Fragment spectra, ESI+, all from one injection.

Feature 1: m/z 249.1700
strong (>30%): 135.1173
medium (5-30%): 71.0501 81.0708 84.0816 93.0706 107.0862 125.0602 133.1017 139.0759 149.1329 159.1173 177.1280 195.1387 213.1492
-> Neutral losses: 2 H2O to 213.1492, 3 H2O to 195.1387. Small ions: 84.0816 C5H10N+, 71.0501 C4H7O+. Eluted at 662 s.

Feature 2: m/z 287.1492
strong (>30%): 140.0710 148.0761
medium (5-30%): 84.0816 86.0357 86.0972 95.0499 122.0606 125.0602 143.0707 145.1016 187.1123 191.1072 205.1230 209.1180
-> Small ions: 125.0602 C7H9O2+, 122.0606 C7H8NO+, 95.0499 C6H7O+, 86.0972 C5H12N+, 84.0816 C5H10N+. Often a marker: 86.0972 (leucine or isoleucine immonium), 84.0816 (lysine or pipecolate immonium); isomers are possible. Eluted at 654 s.

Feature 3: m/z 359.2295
strong (>30%): 86.0971 [C5H12N+] 200.1397 [C9H18N3O2+]
medium (5-30%): 70.0659 [C4H8N+] 132.1023 [C6H14NO2+] 141.1025 [C7H13N2O+] 155.1181 [C8H15N2O+] 183.1132 [C9H15N2O2+]
weak (<5%): 84.0815 87.0559 116.0711 166.0865 228.1346 [C10H18N3O3+] 255.1708 325.1766
-> Tentatively Asn-Leu-Ile, CCC(C)C(NC(=O)C(CC(C)C)NC(=O)C(N)CC(N)=O)C(=O)O or a related isomer (C16H30N4O5, [M+H]+). (p = 0.52). Eluted at 625 s.

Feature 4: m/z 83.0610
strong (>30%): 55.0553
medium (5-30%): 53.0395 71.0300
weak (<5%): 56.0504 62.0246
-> Likely formula C4H6N2 ([M+H]+, ion C4H7N2+). Eluted at 663 s.

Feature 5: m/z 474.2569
strong (>30%): 70.0661 [C4H8N+] 86.0973 [C5H12N+]
medium (5-30%): 72.0818 [C4H10N+] 84.0816 [C5H10N+] 110.0720 [C5H8N3+] 116.0712 [C5H10NO2+] 123.0798 [C6H9N3+•] 124.0876 [C6H10N3+] 130.0868 [C6H12NO2+] 143.1184 [C7H15N2O+] 189.1243 [C8H17N2O3+] 201.1243 [C9H17N2O3+] 213.1242 [C10H17N2O3+] 286.1414 [C12H20N3O5+]
-> Likely formula C20H35N5O8 ([M+H]+, ion C20H36N5O8+). (p = 0.85). Eluted at 657 s.

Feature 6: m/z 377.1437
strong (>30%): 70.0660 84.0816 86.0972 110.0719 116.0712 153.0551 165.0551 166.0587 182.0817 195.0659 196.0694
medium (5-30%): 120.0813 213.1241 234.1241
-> Likely formula C19H21NO7 ([M+H]+, ion C19H22NO7+). The selected precursor is its M+1 isotope peak. (p = 0.71). Eluted at 623 s.

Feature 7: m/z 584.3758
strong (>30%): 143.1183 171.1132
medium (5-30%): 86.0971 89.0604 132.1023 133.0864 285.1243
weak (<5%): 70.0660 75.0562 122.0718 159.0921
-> Small ions: 133.0864 C6H13O3+, 132.1023 C6H14NO2+, 89.0604 C4H9O2+, 86.0971 C5H12N+. Often a marker: 86.0971 (leucine or isoleucine immonium); isomers are possible. Eluted at 630 s.

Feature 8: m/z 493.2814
strong (>30%): 265.0862 [C15H11N3O2+•] 493.2816 [C28H37N4O4+ precursor]
medium (5-30%): 98.0970 [C6H12N+] 100.0762 [C5H10NO+] 129.1390 [C7H17N2+] 155.1181 [C8H15N2O+] 214.1918 [C11H24N3O+] 229.2025 251.0707 322.1444 419.1976 [C25H27N2O4+] 450.2399 [C26H32N3O4+] 464.2556 [C27H34N3O4+] 476.2558 [C28H34N3O4+]
-> Tentatively O=C1C2c3cc(ccc3OC2c2ccc(O)cc2)C2CC(O)=NCCCN1CCCCNCCCN2 or a related isomer (C28H36N4O4, [M+H]+). (p = 0.52). Eluted at 655 s.
Structure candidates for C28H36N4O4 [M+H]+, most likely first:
O=C1C2c3cc(ccc3OC2c2ccc(O)cc2)C2CC(O)=NCCCN1CCCCNCCCN2 35%
O=C1CC2NCCCNCCCCN(CCCN1)C(=O)C=Cc1ccc(O)c(c1)Oc1ccc2cc1 12%
O=C1CC2NCCCNCCCCN(CCCN1)C(=O)C1c3c(cccc32)OC1c1ccc(O)cc1 11%
O=C1CC2NCCCCNCCCN(CCCN1)C(=O)C1c3cc2ccc3OC1c1ccc(O)cc1 6%
other 36%

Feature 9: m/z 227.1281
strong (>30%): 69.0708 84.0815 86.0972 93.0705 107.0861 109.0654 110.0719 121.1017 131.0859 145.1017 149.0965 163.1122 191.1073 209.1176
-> Neutral losses: H2O to 209.1176, 2 H2O to 191.1073, CH2O2 + H2O to 163.1122. Small ions: 121.1017 C9H13+, 110.0719 C5H8N3+, 109.0654 C7H9O+, 107.0861 C8H11+, 93.0705 C7H9+, 86.0972 C5H12N+, 84.0815 C5H10N+, 69.0708 C5H9+. Often a marker: 110.0719 (histidine immonium), 86.0972 (leucine or isoleucine immonium), 84.0815 (lysine or pipecolate immonium); isomers are possible. Eluted at 663 s.

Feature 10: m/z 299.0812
strong (>30%): 61.0116 [C2H5S+] 75.0271 [C3H7S+] 89.0604 [C4H9O2+] 97.0290 [C5H5O2+] 133.0863 145.0321 [C6H9O2S+] 163.0426 [C6H11O3S+]
medium (5-30%): 70.0660 [C4H8N+] 84.0816 [C5H10N+] 86.0972 [C5H12N+] 103.0218 [C4H7OS+] 137.0462 [C5H5N4O+] 177.1127 283.1761
-> [M+H]+ of C11H14N4O4S; probably 5'-Methylthioinosine, CSCC1OC(n2cnc3c(=O)[nH]cnc32)C(O)C1O or a near isomer. (p = 0.89). Eluted at 629 s.
Structure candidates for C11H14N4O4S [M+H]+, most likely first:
5'-Methylthioinosine, CSCC1OC(n2cnc3c(=O)[nH]cnc32)C(O)C1O 33%
CSC1OC(Cn2cnc3c(=O)[nH]cnc32)C(O)C1O 5%
other 62%

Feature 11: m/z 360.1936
strong (>30%): 70.0660 [C4H8N+] 86.0971 [C5H12N+] 200.1399 [C9H18N3O2+] 201.1433
medium (5-30%): 87.1004 116.0711 [C5H10NO2+] 132.1024 [C6H14NO2+] 141.1026 [C7H13N2O+] 155.1182 [C8H15N2O+] 183.1135 [C9H15N2O2+] 184.1171 217.1342 [C13H17N2O+] 228.1352 [C10H18N3O3+] 229.1559 [C11H21N2O3+]
-> Tentatively Pro-Phe-Pro, O=C(NC(Cc1ccccc1)C(=O)N1CCCC1C(=O)O)C1CCCN1 or a related isomer (C19H25N3O4, [M+H]+). (p = 0.50). Eluted at 626 s.

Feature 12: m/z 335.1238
strong (>30%): 273.1242 [C15H17N2O3+] 291.1347 [C15H19N2O4+]
medium (5-30%): 70.0660 [C4H8N+] 72.0817 [C4H10N+] 84.0816 [C5H10N+] 86.0972 [C5H12N+] 110.0720 116.0712 [C5H10NO2+] 202.0507 [C11H8NO3+] 214.0870 [C13H12NO2+] 244.0975 [C14H14NO3+] 335.1243 [C16H19N2O6+ precursor]
weak (<5%): 120.0812 208.0612 [C10H10NO4+]
-> Ion formula probably C16H19N2O6+. This scan alone may not settle the call. (p = 0.62). Eluted at 632 s.
Structure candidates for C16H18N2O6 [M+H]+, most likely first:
O=C(CCC(O)C(=O)O)NC(Cc1c[nH]c2ccccc12)C(=O)O 10%
other 90%

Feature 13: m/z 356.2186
strong (>30%): 114.0668 [C4H8N3O+] 356.2191 [C17H30N3O5+ precursor]
medium (5-30%): 70.0660 [C4H8N+] 84.0816 [C5H10N+] 86.0972 [C5H12N+] 110.0719 [C5H8N3+] 116.0712 148.1125 [C10H14N+] 152.0823 [C7H10N3O+] 198.0882 [C8H12N3O3+] 268.2029 [C14H26N3O2+] 310.2136 [C16H28N3O3+] 314.2085 [C15H28N3O4+] 338.2080 [C17H28N3O4+]
-> Tentatively N(alpha)-acetyl-N(tele)-(1,4-dihydroxynonan-3-yl)-histidine, CCCCCC(O)C(CCO)n1cnc(CC(NC(C)=O)C(=O)O)c1 (C17H29N3O5, [M+H]+). (p = 0.55). Eluted at 641 s.
Structure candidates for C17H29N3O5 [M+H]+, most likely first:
N(alpha)-acetyl-N(tele)-(1,4-dihydroxynonan-3-yl)-histidine, CCCCCC(O)C(CCO)n1cnc(CC(NC(C)=O)C(=O)O)c1 55%
other 45%

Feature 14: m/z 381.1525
strong (>30%): 234.1236
medium (5-30%): 86.0356 260.1035
weak (<5%): 60.0566 70.0660 84.0815 235.1275 278.1143 [C13H16N3O4+]
-> Likely formula C18H22N4O4 ([M+Na]+, ion C18H22N4NaO4+). Another ion of the same compound would help confirm this. (p = 0.70). Eluted at 626 s.

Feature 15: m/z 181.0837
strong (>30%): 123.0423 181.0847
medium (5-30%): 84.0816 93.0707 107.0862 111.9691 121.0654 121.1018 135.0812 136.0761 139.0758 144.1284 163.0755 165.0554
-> Small ions: 136.0761 C8H10NO+. Often a marker: 136.0761 (tyrosine immonium); isomers are possible. Eluted at 648 s.

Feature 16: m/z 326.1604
strong (>30%): 70.0660 [C4H8N+] 132.1023 [C6H14NO2+] 165.0550 [C9H9O3+] 195.0656 [C10H11O4+]
medium (5-30%): 84.0815 [C5H10N+] 86.0971 [C5H12N+] 114.0555 [C5H8NO2+] 116.0711 [C5H10NO2+] 149.0601 [C9H9O2+] 183.1134 211.1083 212.0921 [C10H14NO4+] 213.1239 309.1455
-> Likely formula C16H23NO6 ([M+H]+, ion C16H24NO6+). (p = 0.75). Eluted at 625 s.

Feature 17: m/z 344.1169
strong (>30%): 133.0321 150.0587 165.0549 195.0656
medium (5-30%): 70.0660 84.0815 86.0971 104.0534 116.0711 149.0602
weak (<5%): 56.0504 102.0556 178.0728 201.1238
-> Small ions: 116.0711 C5H10NO2+, 86.0971 C5H12N+, 84.0815 C5H10N+, 70.0660 C4H8N+. Ranked ion formulas (unconfirmed): C15H22NO6S+ (89% of fragment height). Eluted at 626 s.

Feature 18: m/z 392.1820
strong (>30%): 70.0660 [C4H8N+] 120.0813 [C8H10N+] 245.1133
medium (5-30%): 72.0817 [C4H10N+] 84.0816 [C5H10N+] 86.0972 [C5H12N+] 110.0719 [C5H8N3+] 116.0712 [C5H10NO2+] 128.0712 [C6H10NO2+] 149.0238 [C8H5O3+] 166.0868 [C9H12NO2+] 181.0978 [C9H13N2O2+] 209.0928 [C10H13N2O3+] 217.1343 [C13H17N2O+]
-> Likely formula C19H25N3O6 ([M+H]+, ion C19H26N3O6+). (p = 0.75). Eluted at 623 s.
Structure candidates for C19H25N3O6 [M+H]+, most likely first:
Pro-Phe-Glu, O=C(O)CCC(NC(=O)C(Cc1ccccc1)NC(=O)C1CCCN1)C(=O)O 9%
Pro-Glu-Phe, O=C(O)CCC(NC(=O)C1CCCN1)C(=O)NC(Cc1ccccc1)C(=O)O 9%
COC(=O)C(CC(=O)O)NC(=O)C1CCCN1C(=O)C(N)Cc1ccccc1 (in silico) 3%
other 79%

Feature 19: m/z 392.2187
strong (>30%): 70.0660 [C4H8N+] 229.1551 [C11H21N2O3+]
medium (5-30%): 84.0816 [C5H10N+] 86.0972 [C5H12N+] 116.0712 [C5H10NO2+] 120.0813 [C8H10N+] 128.0711 [C6H10NO2+] 136.0762 [C8H10NO+] 149.0238 [C8H5O3+] 166.0867 [C9H12NO2+] 181.0978 [C9H13N2O2+] 233.1292 [C13H17N2O2+] 245.1130 261.1241 [C14H17N2O3+]
-> Tentatively Tyr-Pro-Ile, CCC(C)C(NC(=O)C1CCCN1C(=O)C(N)Cc1ccc(O)cc1)C(=O)O or a related isomer (C20H29N3O5, [M+H]+). (p = 0.52). Eluted at 628 s.
Structure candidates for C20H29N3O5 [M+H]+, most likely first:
Tyr-Pro-Ile, CCC(C)C(NC(=O)C1CCCN1C(=O)C(N)Cc1ccc(O)cc1)C(=O)O 9%
Tyr-Pro-Leu, CC(C)CC(NC(=O)C1CCCN1C(=O)C(N)Cc1ccc(O)cc1)C(=O)O 9%
other 82%

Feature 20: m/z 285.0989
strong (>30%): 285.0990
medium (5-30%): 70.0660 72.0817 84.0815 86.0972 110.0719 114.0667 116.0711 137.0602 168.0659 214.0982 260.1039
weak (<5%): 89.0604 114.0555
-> Small ions: 116.0711 C5H10NO2+, 114.0667 C4H8N3O+, 114.0555 C5H8NO2+, 110.0719 C5H8N3+, 89.0604 C4H9O2+, 86.0972 C5H12N+, 84.0815 C5H10N+, 72.0817 C4H10N+, 70.0660 C4H8N+. Often a marker: 110.0719 (histidine immonium), 89.0604 (polyethylene glycol unit), 86.0972 (leucine or isoleucine immonium); isomers are possible. Eluted at 660 s.

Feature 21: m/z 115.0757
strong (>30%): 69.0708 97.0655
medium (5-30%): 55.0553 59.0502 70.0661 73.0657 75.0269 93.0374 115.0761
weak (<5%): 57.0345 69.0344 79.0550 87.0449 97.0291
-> Neutral losses: H2O to 97.0655, C2H2O to 73.0657, CH2O2 to 69.0708, C2H4O2 to 55.0553. Small ions: 97.0655 C6H9O+, 73.0657 C4H9O+, 70.0661 C4H8N+, 69.0708 C5H9+. Eluted at 636 s.

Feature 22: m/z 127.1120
strong (>30%): 67.0552 [C5H7+] 81.0707 [C6H9+] 82.0659 109.1018 [C8H13+]
medium (5-30%): 57.0709 [C4H9+] 69.0708 [C5H9+] 71.0500 [C4H7O+] 72.0817 79.0551 [C6H7+] 85.0655 [C5H9O+] 98.0971 109.0290 109.0654 112.1126
-> Likely formula C8H14O ([M+H]+, ion C8H15O+). (p = 0.84). Eluted at 663 s.

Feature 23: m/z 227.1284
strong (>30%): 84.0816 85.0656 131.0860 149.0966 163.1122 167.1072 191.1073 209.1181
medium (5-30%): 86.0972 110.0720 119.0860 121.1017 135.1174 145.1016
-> Neutral losses: H2O to 209.1181, 2 H2O to 191.1073, C2H4O2 to 167.1072, CH2O2 + H2O to 163.1122. Small ions: 135.1174 C10H15+, 121.1017 C9H13+, 119.0860 C9H11+, 110.0720 C5H8N3+, 86.0972 C5H12N+, 85.0656 C5H9O+, 84.0816 C5H10N+. Often a marker: 110.0720 (histidine immonium), 86.0972 (leucine or isoleucine immonium), 84.0816 (lysine or pipecolate immonium); isomers are possible. Eluted at 640 s.

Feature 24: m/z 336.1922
strong (>30%): 84.0816 [C5H10N+] 86.0972 [C5H12N+] 120.0813 [C8H10N+] 177.1028 [C10H13N2O+]
medium (5-30%): 70.0660 [C4H8N+] 72.0816 [C4H10N+] 110.0719 [C5H8N3+] 116.0712 [C5H10NO2+] 130.0867 [C6H12NO2+] 132.1024 [C6H14NO2+] 164.0710 [C9H10NO2+] 166.0867 [C9H12NO2+] 291.1713 [C16H23N2O3+] 336.1879
-> Tentatively Leu-Gly-Phe, CC(C)CC(N)C(=O)NCC(=O)NC(Cc1ccccc1)C(=O)O or a related isomer (C17H25N3O4, [M+H]+). (p = 0.51). Eluted at 662 s.
Structure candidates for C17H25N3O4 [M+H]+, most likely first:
Leu-Gly-Phe, CC(C)CC(N)C(=O)NCC(=O)NC(Cc1ccccc1)C(=O)O 7%
Ile-Gly-Phe, CCC(C)C(N)C(=O)NCC(=O)NC(Cc1ccccc1)C(=O)O 6%
Gly-Leu-Phe, CC(C)CC(NC(=O)CN)C(=O)NC(Cc1ccccc1)C(=O)O 5%
other 82%

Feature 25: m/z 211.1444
strong (>30%): 211.1447 [C11H19N2O2+ precursor]
medium (5-30%): 97.0767 [C5H9N2+] 105.0342 [C7H5O+]
weak (<5%): 69.0709 [C5H9+] 70.0660 [C4H8N+] 81.0708 [C6H9+] 84.0816 [C5H10N+] 109.1018 [C8H13+] 133.1015 [C10H13+] 151.1124 [C10H15O+] 165.1207 188.1236 193.0996 193.1225
-> Likely formula C11H18N2O2 ([M+H]+, ion C11H19N2O2+). (p = 0.75). Eluted at 643 s.
Structure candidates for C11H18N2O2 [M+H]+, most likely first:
2-(4,5-dimethylimidazol-1-yl)hexanoic acid, CCCCC(C(=O)O)n1cnc(C)c1C 8%
6-(4,5-dimethylimidazol-1-yl)hexanoic acid, Cc1ncn(CCCCCC(=O)O)c1C 3%
other 89%

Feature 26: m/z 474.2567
strong (>30%): 86.0972 [C5H12N+] 201.1240 [C9H17N2O3+] 229.1185 [C8H15N5O3+•] 327.1209 [C14H19N2O7+]
medium (5-30%): 70.0660 [C4H8N+] 72.0817 [C4H10N+] 84.0816 [C5H10N+] 116.0712 [C5H10NO2+] 133.0612 [C4H9N2O3+] 200.1401 [C9H18N3O2+] 228.1349 [C10H18N3O3+] 244.0921 246.1454 [C10H20N3O4+] 299.1261 [C13H19N2O6+]
-> Ion formula probably C20H36N5O8+. (p = 0.61). Eluted at 627 s.

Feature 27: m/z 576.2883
strong (>30%): 187.1081 [C8H15N2O3+] 215.1032 [C9H15N2O4+]
medium (5-30%): 72.0816 [C4H10N+] 86.0971 [C5H12N+] 102.0555 [C4H8NO2+] 120.0660 [C4H10NO3+] 197.1290 [C10H17N2O2+] 215.1380 326.1714 344.1460 [C14H22N3O7+]
weak (<5%): 201.1241 [C9H17N2O3+] 225.1239 233.1502 [C10H21N2O4+] 243.1345 [C11H19N2O4+]
-> Likely formula C24H41N5O11 ([M+H]+, ion C24H42N5O11+). (p = 0.86). Eluted at 629 s.
Structure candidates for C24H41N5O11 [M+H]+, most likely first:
CC(C)CC(NC(=O)C(CCC(=O)O)NC(=O)C(NC(=O)C(N)CC(=O)O)C(C)C)C(=O)NC(C(=O)O)C(C)O (in silico) 11%
other 89%

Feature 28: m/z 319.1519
strong (>30%): 70.0661 [C4H8N+] 84.0816 [C5H10N+] 116.0712 [C5H10NO2+] 234.1244 [C12H16N3O2+] 260.1038 [C13H14N3O3+]
medium (5-30%): 72.0817 [C4H10N+] 86.0972 [C5H12N+] 110.0719 [C5H8N3+] 120.0814 [C8H10N+] 129.1027 [C6H13N2O+] 130.0868 [C6H12NO2+] 277.1303 [C13H17N4O3+] 302.1250 302.1522
-> Ion formula probably C14H19N6O3+. (p = 0.59). Eluted at 630 s.

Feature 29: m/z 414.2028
strong (>30%): 138.0918 [C8H12NO+] 260.0925 [C14H14NO4+] 273.1241 [C15H17N2O3+]
medium (5-30%): 70.0660 [C4H8N+] 72.0817 [C4H10N+] 84.0816 [C5H10N+] 86.0972 [C5H12N+] 104.1076 [C5H14NO+] 114.0667 [C4H8N3O+] 116.0712 [C5H10NO2+] 124.0762 [C7H10NO+] 168.0660 [C8H10NO3+] 184.0739 [C9H12O4+•] 277.1192 [C14H17N2O4+]
-> Likely formula C22H27N3O5 ([M+H]+, ion C22H28N3O5+). This scan alone may not settle the call. (p = 0.72). Eluted at 652 s.

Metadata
Sample origin: Mus musculus
Instrument: Q-Exactive
Study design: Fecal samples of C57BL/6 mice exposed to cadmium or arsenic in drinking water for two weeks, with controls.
Medium: drinking water
Method: nanoLC Q-Exactive positive DDA
Material: feces
Strain: C57BL/6
Time: 2 weeks exposure
Dataset: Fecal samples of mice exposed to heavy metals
